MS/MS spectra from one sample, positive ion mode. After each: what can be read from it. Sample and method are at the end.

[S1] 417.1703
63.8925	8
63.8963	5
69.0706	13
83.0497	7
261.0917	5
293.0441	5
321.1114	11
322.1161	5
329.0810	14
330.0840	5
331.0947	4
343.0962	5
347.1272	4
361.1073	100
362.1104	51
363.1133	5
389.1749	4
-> Low-mass fragments fit 83.0497 C5H7O+, 69.0706 C5H9+. RT 6.0 min.

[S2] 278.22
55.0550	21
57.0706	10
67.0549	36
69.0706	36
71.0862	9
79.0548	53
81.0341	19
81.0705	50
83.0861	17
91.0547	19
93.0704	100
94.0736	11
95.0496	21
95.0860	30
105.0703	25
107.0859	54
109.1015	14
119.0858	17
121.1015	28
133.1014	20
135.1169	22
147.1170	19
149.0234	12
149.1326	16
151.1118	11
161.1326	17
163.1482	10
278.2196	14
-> Best ion formula, uncertain: C18H29O2+. What was isolated is the M+1 isotope of that ion. RT 6.0 min.

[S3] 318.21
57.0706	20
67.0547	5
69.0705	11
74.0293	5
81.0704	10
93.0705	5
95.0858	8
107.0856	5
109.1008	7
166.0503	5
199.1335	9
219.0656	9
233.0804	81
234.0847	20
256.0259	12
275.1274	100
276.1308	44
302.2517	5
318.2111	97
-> Low-mass fragments fit 95.0858 C7H11+, 93.0705 C7H9+, 81.0704 C6H9+, 69.0705 C5H9+, 67.0547 C5H7+, 57.0706 C4H9+. RT 6.0 min.

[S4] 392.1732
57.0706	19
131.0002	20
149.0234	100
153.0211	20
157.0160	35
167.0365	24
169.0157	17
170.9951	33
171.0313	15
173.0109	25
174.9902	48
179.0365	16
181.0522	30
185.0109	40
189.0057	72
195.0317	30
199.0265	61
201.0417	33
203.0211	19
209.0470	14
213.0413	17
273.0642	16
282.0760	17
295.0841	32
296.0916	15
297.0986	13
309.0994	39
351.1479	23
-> Reads as metal adduct ion. RT 6.0 min.

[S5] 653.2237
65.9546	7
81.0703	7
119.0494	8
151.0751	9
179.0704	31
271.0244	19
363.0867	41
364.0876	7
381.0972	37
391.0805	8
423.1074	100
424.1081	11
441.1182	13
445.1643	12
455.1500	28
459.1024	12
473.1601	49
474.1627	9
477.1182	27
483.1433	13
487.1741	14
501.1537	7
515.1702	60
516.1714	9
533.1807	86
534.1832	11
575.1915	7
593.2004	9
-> Low-mass fragments fit 81.0703 C6H9+. RT 6.1 min.

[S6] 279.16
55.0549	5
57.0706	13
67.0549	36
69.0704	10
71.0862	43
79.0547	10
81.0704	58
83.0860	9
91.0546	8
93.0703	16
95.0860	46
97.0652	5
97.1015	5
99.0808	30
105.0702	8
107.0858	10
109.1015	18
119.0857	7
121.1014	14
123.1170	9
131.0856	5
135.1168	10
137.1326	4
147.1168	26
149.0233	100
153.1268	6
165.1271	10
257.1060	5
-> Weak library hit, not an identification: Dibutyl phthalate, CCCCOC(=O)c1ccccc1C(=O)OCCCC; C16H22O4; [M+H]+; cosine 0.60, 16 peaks. Low-mass fragments fit 147.1168 C11H15+, 135.1168 C10H15+, 123.1170 C9H15+, 121.1014 C9H13+, 119.0857 C9H11+, 109.1015 C8H13+, 107.0858 C8H11+, 105.0702 C8H9+, 99.0808 C6H11O+, 97.0652 C6H9O+, 95.0860 C7H11+, 93.0703 C7H9+, 91.0546 C7H7+, 83.0860 C6H11+, 81.0704 C6H9+, 79.0547 C6H7+, 71.0862 C5H11+, 69.0704 C5H9+, 67.0549 C5H7+. RT 6.1 min.

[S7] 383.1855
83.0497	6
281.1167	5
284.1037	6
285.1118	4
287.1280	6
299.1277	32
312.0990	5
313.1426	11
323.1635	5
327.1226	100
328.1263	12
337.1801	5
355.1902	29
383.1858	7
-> Low-mass fragments fit 83.0497 C5H7O+. RT 6.2 min.

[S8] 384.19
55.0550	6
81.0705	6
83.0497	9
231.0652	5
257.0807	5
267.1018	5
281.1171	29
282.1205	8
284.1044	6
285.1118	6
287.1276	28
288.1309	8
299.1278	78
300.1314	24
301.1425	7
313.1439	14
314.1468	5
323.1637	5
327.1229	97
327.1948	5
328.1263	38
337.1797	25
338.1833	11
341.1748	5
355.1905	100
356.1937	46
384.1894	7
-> Best ion formula, uncertain: C23H27O5+. What was isolated is the M+1 isotope of that ion. RT 6.2 min.

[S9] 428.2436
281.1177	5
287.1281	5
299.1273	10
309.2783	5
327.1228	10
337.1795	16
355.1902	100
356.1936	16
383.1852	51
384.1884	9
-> No annotation. RT 6.2 min.

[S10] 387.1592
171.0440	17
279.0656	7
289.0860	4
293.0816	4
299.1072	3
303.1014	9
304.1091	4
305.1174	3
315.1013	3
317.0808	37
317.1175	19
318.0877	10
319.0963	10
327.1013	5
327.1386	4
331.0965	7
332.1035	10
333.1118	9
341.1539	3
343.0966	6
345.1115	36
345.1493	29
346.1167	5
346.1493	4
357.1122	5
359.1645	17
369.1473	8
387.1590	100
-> No annotation. RT 6.2 min.

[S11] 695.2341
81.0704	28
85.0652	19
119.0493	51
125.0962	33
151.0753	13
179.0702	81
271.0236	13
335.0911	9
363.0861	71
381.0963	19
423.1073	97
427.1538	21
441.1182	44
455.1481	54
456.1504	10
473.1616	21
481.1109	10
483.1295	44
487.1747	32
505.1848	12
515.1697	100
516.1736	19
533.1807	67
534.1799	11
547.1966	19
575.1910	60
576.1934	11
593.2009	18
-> Low-mass fragments fit 125.0962 C8H13O+, 85.0652 C5H9O+, 81.0704 C6H9+. RT 6.2 min.

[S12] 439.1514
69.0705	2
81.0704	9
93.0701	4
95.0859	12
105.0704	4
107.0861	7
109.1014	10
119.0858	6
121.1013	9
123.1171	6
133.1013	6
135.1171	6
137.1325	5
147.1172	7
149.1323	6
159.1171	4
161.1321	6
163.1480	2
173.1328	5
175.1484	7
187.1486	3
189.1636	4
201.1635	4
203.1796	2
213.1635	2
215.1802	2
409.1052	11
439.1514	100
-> Low-mass fragments fit 173.1328 C13H17+, 163.1480 C12H19+, 159.1171 C12H15+, 149.1323 C11H17+, 147.1172 C11H15+, 137.1325 C10H17+, 135.1171 C10H15+, 133.1013 C10H13+, 123.1171 C9H15+, 121.1013 C9H13+, 119.0858 C9H11+, 109.1014 C8H13+, 107.0861 C8H11+, 105.0704 C8H9+, 95.0859 C7H11+, 93.0701 C7H9+, 81.0704 C6H9+, 69.0705 C5H9+. RT 6.2 min.

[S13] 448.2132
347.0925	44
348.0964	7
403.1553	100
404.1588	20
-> Unknown. RT 6.2 min.

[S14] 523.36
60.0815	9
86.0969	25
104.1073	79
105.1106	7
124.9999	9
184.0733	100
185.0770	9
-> Composition C26H53NO7P+; not identified further. Class: Glycerophospholipids. What was isolated is the M+1 isotope of that ion. RT 6.2 min.

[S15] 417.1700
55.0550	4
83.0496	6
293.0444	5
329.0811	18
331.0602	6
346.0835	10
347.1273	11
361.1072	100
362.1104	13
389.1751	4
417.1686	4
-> Low-mass fragments fit 83.0496 C5H7O+. RT 6.3 min.

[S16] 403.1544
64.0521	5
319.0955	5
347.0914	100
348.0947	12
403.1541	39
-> No confident match or formula. RT 6.3 min.

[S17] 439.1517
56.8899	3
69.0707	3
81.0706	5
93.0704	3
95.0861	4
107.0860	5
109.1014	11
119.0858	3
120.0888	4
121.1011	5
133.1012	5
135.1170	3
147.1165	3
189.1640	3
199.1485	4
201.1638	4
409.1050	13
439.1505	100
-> Low-mass fragments fit 135.1170 C10H15+, 133.1012 C10H13+, 121.1011 C9H13+, 119.0858 C9H11+, 109.1014 C8H13+, 107.0860 C8H11+, 95.0861 C7H11+, 93.0704 C7H9+. RT 6.3 min.

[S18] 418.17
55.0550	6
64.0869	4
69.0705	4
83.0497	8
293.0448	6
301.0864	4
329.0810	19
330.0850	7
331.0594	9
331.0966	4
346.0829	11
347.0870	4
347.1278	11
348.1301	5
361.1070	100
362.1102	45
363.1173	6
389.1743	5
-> Probably not a sample metabolite as such: iron adduct ion, FeC18H36NO4S+. RT 6.3 min.

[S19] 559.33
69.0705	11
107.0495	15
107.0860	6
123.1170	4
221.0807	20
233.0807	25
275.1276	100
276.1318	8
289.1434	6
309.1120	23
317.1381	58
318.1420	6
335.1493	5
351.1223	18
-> Low-mass fragments fit 107.0860 C8H11+, 107.0495 C7H7O+, 69.0705 C5H9+. RT 6.3 min.

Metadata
Source: Euphorbiaceae
Acquired on: Q-Exactive Plus
Preparation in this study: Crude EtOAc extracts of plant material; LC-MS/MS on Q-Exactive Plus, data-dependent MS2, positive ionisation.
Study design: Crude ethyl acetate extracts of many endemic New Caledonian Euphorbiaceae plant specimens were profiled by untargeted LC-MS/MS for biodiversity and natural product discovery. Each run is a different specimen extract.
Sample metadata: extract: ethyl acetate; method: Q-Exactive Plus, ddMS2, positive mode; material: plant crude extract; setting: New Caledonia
Study: New Caledonian Euphorbiaceae part2
